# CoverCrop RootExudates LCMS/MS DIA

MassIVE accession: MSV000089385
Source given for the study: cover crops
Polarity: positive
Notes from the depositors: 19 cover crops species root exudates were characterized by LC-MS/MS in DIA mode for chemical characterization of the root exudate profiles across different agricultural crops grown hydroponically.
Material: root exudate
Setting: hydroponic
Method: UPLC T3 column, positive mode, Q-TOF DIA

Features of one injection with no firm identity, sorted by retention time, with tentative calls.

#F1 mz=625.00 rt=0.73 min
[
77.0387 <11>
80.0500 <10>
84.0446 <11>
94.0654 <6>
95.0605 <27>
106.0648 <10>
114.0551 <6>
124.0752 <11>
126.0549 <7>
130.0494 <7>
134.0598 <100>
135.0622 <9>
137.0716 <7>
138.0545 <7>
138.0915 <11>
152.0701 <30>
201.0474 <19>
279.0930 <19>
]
Reads as inorganic or metal-containing ion. A better scan would help confirm this.

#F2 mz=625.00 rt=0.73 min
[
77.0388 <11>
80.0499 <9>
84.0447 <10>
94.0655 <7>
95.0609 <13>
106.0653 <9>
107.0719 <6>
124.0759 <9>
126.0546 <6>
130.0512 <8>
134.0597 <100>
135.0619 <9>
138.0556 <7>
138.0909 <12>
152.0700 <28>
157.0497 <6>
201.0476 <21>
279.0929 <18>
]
Reads as inorganic or metal-containing ion. A better scan would help confirm this.

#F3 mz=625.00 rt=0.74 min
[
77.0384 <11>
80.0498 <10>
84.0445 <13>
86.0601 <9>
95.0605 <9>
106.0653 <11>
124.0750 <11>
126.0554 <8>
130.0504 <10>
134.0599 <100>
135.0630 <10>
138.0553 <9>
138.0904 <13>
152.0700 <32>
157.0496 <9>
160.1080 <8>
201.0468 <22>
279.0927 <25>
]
Reads as inorganic or metal-containing ion. A better scan would help confirm this.

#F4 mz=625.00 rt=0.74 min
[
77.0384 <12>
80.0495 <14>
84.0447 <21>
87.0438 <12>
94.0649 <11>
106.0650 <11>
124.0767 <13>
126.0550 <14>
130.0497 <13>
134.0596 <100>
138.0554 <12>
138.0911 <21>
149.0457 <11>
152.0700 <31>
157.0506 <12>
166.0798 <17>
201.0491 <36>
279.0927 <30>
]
Reads as inorganic or metal-containing ion. A better scan would help confirm this.

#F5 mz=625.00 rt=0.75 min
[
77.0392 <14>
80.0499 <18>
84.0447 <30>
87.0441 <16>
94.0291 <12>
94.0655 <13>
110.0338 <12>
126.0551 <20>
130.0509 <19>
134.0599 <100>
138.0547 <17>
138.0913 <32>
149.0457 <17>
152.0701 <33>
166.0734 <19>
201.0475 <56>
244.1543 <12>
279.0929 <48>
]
Reads as inorganic or metal-containing ion. A better scan would help confirm this.

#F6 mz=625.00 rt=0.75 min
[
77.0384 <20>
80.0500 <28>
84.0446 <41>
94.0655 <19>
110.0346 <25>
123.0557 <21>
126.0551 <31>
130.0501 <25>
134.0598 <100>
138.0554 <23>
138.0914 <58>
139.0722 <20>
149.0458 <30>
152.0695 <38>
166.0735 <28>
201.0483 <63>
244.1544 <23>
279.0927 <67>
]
Reads as inorganic or metal-containing ion. A better scan would help confirm this.

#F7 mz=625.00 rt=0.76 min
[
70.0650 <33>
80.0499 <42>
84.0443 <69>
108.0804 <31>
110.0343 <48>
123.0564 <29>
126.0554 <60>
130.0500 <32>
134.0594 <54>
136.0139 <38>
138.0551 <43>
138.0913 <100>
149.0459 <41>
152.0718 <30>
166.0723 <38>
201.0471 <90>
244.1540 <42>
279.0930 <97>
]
Reads as inorganic or metal-containing ion. A better scan would help confirm this.

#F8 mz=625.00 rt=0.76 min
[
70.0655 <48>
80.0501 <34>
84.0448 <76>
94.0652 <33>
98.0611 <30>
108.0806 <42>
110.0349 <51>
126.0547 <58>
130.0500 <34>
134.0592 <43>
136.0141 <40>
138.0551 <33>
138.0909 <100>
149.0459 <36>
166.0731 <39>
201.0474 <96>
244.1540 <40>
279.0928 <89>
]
Reads as inorganic or metal-containing ion. A better scan would help confirm this.

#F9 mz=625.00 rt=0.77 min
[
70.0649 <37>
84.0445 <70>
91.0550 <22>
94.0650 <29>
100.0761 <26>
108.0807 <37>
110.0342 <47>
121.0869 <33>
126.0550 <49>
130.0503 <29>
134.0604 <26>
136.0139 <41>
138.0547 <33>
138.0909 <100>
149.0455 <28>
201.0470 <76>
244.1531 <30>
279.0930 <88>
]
Reads as inorganic or metal-containing ion. A better scan would help confirm this.

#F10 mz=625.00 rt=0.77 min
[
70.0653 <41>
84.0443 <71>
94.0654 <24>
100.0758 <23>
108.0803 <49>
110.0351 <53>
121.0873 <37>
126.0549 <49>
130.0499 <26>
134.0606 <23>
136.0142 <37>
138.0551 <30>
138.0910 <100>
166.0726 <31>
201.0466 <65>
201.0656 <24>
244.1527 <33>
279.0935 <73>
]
Reads as inorganic or metal-containing ion. A better scan would help confirm this.

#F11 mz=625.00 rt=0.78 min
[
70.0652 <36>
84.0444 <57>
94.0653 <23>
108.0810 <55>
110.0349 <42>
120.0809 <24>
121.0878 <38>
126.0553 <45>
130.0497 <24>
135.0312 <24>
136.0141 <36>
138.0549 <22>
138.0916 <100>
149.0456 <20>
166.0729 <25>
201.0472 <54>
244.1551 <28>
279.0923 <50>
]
Reads as inorganic or metal-containing ion. A better scan would help confirm this.

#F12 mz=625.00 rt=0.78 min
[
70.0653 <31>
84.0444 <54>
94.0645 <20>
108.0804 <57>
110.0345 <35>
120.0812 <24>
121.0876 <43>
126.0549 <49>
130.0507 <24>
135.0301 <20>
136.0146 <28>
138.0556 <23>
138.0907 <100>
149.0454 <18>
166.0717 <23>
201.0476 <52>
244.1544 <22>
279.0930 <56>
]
Reads as inorganic or metal-containing ion. A better scan would help confirm this.

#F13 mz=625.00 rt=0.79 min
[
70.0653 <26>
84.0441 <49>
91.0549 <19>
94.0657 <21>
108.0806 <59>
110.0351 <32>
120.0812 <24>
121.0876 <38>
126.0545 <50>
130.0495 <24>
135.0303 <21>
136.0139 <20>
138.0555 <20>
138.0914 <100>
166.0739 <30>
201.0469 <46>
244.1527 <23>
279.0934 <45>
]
Reads as inorganic or metal-containing ion. A better scan would help confirm this.

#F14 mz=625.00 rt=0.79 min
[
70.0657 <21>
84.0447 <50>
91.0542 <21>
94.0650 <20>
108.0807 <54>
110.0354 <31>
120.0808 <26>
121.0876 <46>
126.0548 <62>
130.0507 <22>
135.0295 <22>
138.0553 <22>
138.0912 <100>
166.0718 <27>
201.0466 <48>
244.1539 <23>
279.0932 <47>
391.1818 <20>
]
Reads as inorganic or metal-containing ion. A better scan would help confirm this.

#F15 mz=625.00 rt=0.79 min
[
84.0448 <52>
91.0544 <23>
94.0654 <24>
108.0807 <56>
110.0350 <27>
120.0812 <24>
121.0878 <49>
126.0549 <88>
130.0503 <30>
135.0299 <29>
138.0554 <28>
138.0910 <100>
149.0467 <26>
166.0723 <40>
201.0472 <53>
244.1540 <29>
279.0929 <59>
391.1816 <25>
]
Reads as inorganic or metal-containing ion. A better scan would help confirm this.

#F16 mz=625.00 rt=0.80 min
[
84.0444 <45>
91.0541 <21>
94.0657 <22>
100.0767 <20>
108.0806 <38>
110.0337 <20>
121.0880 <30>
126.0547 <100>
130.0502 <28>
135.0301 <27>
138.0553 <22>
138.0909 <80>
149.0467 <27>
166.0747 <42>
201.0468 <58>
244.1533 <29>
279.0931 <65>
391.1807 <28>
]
Reads as inorganic or metal-containing ion. A better scan would help confirm this.

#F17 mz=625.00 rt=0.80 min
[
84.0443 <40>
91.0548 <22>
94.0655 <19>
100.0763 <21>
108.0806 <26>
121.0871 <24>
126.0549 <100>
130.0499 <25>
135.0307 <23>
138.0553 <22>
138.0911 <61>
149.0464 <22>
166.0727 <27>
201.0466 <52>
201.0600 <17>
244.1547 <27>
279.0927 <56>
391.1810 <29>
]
Reads as inorganic or metal-containing ion. A better scan would help confirm this.

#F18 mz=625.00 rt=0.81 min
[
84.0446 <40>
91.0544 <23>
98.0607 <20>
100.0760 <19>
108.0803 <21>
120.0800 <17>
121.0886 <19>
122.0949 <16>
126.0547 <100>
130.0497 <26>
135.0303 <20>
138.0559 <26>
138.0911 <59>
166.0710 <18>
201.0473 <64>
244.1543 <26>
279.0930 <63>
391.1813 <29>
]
Reads as inorganic or metal-containing ion. A better scan would help confirm this.

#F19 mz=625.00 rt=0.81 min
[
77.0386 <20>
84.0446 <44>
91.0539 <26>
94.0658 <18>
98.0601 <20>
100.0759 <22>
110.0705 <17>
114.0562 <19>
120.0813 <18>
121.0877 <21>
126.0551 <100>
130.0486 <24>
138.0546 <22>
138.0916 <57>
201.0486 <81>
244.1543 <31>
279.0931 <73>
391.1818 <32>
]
Reads as inorganic or metal-containing ion. A better scan would help confirm this.

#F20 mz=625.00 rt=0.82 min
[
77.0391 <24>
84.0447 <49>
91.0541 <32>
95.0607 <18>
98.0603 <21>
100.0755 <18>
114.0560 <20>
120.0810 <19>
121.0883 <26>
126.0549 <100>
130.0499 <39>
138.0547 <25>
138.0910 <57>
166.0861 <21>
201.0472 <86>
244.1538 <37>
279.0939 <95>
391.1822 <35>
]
Reads as inorganic or metal-containing ion. A better scan would help confirm this.

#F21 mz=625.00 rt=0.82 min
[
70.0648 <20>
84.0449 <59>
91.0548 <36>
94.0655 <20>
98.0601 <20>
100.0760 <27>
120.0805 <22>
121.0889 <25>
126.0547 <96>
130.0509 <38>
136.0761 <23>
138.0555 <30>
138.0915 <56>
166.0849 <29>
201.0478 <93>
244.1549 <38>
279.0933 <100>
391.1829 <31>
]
Reads as inorganic or metal-containing ion. A better scan would help confirm this.

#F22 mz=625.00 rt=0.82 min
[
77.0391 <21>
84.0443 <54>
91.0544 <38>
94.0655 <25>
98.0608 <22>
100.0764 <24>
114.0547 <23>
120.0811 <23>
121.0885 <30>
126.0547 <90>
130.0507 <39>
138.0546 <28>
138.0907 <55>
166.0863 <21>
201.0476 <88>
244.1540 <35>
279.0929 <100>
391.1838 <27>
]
Reads as inorganic or metal-containing ion. A better scan would help confirm this.

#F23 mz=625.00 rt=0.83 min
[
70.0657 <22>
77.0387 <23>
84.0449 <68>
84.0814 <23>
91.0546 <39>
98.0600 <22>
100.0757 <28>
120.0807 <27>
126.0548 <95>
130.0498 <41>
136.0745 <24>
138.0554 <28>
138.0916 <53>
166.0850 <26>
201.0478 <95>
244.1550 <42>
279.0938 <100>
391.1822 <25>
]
Reads as inorganic or metal-containing ion. A better scan would help confirm this.

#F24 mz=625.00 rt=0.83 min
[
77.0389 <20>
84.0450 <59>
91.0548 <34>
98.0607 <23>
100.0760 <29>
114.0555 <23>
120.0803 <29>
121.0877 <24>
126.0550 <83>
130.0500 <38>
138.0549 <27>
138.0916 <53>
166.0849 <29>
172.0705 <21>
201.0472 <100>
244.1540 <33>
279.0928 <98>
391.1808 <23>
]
Reads as inorganic or metal-containing ion. A better scan would help confirm this.

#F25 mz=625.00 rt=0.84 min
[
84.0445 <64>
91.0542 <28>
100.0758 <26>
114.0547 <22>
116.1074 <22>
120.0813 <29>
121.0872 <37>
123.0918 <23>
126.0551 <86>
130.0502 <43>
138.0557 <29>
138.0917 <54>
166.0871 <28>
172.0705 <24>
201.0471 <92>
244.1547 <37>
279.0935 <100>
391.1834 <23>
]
Reads as inorganic or metal-containing ion. A better scan would help confirm this.
